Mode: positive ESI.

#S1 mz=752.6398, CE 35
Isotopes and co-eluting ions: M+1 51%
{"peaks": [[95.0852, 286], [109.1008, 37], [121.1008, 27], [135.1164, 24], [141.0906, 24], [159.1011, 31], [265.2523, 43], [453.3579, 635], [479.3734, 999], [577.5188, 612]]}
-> Best ion formula, uncertain: C45H86NO7+. Eluted at 9.4 min.
Annotated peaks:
- 95.0852 C7H11+
- 265.2523 C18H33O+
- 453.3579 C27H49O5+
- 479.3734 C29H51O5+
- 577.5188 C37H69O4+

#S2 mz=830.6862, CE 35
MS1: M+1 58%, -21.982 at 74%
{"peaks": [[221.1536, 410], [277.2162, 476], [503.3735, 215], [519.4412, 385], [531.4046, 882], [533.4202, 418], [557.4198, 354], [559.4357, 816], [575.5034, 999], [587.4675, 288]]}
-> Ion C51H92NO7+, likely [M+NH4]+ of C51H88O7; structure open. Likely class: Glycerolipids. (p = 0.81). Eluted at 9.3 min.
Annotated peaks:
- 221.1536 C14H21O2+
- 277.2162 C18H29O2+
- 503.3735 C31H51O5+
- 519.4412 C33H59O4+
- 531.4046 C33H55O5+
- 533.4202 C33H57O5+
- 557.4198 C35H57O5+
- 559.4357 C35H59O5+
- 575.5034 C37H67O4+
- 587.4675 C37H63O5+

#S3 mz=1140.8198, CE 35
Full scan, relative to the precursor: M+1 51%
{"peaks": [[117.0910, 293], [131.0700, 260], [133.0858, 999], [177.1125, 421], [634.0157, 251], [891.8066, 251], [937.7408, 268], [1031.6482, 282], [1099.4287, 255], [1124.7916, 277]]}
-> Best ion formula, uncertain: C56H118NO21+. Some main peaks are unassigned, so the spectrum may be mixed. Eluted at 9.4 min.

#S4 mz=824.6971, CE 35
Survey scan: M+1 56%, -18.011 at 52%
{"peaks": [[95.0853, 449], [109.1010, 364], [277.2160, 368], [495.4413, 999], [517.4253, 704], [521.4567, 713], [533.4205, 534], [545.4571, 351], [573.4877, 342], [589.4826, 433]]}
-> Best ion formula, uncertain: C49H94NO8+. Eluted at 9.4 min.
Annotated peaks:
- 95.0853 C7H11+
- 109.1010 C8H13+
- 277.2160 C18H29O2+
- 495.4413 C31H59O4+
- 521.4567 C33H61O4+

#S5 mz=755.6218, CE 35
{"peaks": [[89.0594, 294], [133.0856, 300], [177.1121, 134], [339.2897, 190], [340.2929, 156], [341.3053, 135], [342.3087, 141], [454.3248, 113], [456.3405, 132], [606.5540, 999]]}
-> Small ions: 89.0594 C4H9O2+. Commonly read as 89.0594 (polyethylene glycol unit), though other structures fit. No confident formula. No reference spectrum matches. The spectrum may be mixed. Eluted at 9.3 min.

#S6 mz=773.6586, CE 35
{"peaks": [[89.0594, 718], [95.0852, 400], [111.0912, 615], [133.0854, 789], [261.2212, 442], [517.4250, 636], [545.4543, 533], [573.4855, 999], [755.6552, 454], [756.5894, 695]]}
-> Small ions: 111.0912 C6H11N2+, 95.0852 C7H11+, 89.0594 C4H9O2+. Commonly read as 89.0594 (polyethylene glycol unit), though other structures fit. No confident formula. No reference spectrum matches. The spectrum may be mixed. Eluted at 9.4 min.

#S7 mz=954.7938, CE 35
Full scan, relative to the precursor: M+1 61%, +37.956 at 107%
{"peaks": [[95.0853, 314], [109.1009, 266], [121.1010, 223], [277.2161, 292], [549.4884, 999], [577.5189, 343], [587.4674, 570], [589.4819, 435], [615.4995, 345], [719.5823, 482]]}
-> Small ions: 121.1010 C9H13+, 109.1009 C8H13+, 95.0853 C7H11+. No confident formula. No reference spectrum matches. Eluted at 9.4 min.

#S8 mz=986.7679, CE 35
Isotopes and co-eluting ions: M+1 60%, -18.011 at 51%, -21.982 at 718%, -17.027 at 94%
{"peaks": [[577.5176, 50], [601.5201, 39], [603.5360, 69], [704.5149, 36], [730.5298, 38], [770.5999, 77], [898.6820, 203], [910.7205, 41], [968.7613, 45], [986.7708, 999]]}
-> No confident formula. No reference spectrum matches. Eluted at 9.4 min.

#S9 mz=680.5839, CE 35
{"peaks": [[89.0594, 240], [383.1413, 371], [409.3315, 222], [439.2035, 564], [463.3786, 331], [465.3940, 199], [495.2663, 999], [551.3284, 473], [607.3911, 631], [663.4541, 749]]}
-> Best ion formula, uncertain: C41H78NO6+. Some main peaks are unassigned, so the spectrum may be mixed. The spectrum may be mixed. Eluted at 9.4 min.

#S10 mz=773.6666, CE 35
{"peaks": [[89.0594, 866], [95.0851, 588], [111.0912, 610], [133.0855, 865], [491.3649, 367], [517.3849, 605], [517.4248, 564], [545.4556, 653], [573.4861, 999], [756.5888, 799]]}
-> Ion C49H89O6+, likely [M+H]+ of C49H88O6; structure open. Likely class: Glycerolipids. (p = 0.85). Eluted at 9.4 min.
Annotated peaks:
- 95.0851 C7H11+
- 517.4248 C33H57O4+
- 545.4556 C35H61O4+
- 573.4861 C37H65O4+

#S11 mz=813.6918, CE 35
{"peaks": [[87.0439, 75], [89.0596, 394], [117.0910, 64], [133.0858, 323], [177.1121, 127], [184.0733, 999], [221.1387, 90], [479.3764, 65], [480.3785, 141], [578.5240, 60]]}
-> Small ions: 117.0910 C6H13O2+, 89.0596 C4H9O2+, 87.0439 C4H7O2+. Commonly read as 89.0596 (polyethylene glycol unit), though other structures fit. No confident formula. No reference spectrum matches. The spectrum may be mixed. Eluted at 9.4 min.

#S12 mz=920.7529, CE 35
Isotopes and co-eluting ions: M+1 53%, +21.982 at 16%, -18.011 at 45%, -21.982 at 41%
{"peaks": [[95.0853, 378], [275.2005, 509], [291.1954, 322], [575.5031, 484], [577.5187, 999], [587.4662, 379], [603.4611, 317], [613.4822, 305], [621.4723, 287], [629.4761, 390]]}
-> Ion C55H102NO9+, likely [M+NH4]+ of C55H98O9; structure open. Likely class: Glycerolipids. (p = 0.86). Eluted at 9.3 min.
Annotated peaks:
- 95.0853 C7H11+
- 275.2005 C18H27O2+
- 291.1954 C18H27O3+
- 575.5031 C37H67O4+
- 577.5187 C37H69O4+
- 587.4662 C37H63O5+
- 603.4611 C37H63O6+
- 621.4723 C37H65O7+

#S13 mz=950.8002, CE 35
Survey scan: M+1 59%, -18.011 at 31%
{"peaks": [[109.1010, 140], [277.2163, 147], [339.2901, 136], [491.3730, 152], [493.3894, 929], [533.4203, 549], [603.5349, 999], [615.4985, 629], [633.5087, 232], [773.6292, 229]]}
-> Best ion formula, uncertain: C57H108NO9+. Eluted at 9.3 min.
Annotated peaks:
- 109.1010 C8H13+
- 277.2163 C18H29O2+
- 339.2901 C21H39O3+
- 491.3730 C30H51O5+
- 493.3894 C30H53O5+
- 533.4203 C33H57O5+
- 603.5349 C39H71O4+
- 633.5087 C39H69O6+

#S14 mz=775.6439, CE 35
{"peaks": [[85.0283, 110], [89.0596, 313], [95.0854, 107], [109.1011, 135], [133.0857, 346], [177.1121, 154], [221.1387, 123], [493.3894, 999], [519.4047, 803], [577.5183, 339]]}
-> Best ion formula, uncertain: C48H87O7+. The spectrum may be mixed. Eluted at 9.4 min.
Annotated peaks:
- 85.0283 C4H5O2+
- 95.0854 C7H11+
- 109.1011 C8H13+
- 493.3894 C30H53O5+
- 519.4047 C32H55O5+
- 577.5183 C37H69O4+

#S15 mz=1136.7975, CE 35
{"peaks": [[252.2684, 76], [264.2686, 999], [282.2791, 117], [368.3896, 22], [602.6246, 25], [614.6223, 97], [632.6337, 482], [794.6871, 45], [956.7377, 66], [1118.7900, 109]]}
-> Ion C60H114NO18+, likely [M+H]+ of C60H113NO18; structure open. Likely class: Sphingolipids. (p = 0.99). Eluted at 9.3 min.
Annotated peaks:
- 252.2684 C17H34N+
- 264.2686 C18H34N+
- 282.2791 C18H36NO+
- 632.6337 C42H82NO2+
- 794.6871 C48H92NO7+
- 956.7377 C54H102NO12+
- 1118.7900 C60H112NO17+
Structure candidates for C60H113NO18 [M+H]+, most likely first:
- 0.22 CCCCCCCCCCCCCC=CC(O)C(COC1OC(CO)C(OC2OC(CO)C(OC3OC(CO)C(O)C(O)C3O)C(O)C2O)C(O)C1O)NC(=O)CCCCCCCCCCCCCCCCCCCCCCC
- 0.11 CCCCCCCCCCCCCC=CC(O)C(COC1OC(CO)C(O)C(OC2OC(CO)C(O)C(O)C2O)C1OC1OC(CO)C(O)C(O)C1O)NC(=O)CCCCCCCCCCCCCCCCCCCCCCC
- 0.09 CCCCCCCCCCCCCC=CC(O)C(COC1OC(COC2OC(CO)C(OC3OC(CO)C(O)C(O)C3O)C(O)C2O)C(O)C(O)C1O)NC(=O)CCCCCCCCCCCCCCCCCCCCCCC
- 0.08 iGb3Cer d18:1/24:0, CCCCCCCCCCCCCC=CC(O)C(COC1OC(CO)C(OC2OC(CO)C(O)C(OC3OC(CO)C(O)C(O)C3O)C2O)C(O)C1O)NC(=O)CCCCCCCCCCCCCCCCCCCCCCC
- 0.50 not listed

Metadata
Source: Homo sapiens
Acquired on: Obitrap ID-X Tribrid
Method: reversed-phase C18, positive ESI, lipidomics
Time: 2-10 days (fresh, pre-placement)
Decomposition stage: Fresh
Clinical group: deceased body donor
Material: tibial bone
Dataset: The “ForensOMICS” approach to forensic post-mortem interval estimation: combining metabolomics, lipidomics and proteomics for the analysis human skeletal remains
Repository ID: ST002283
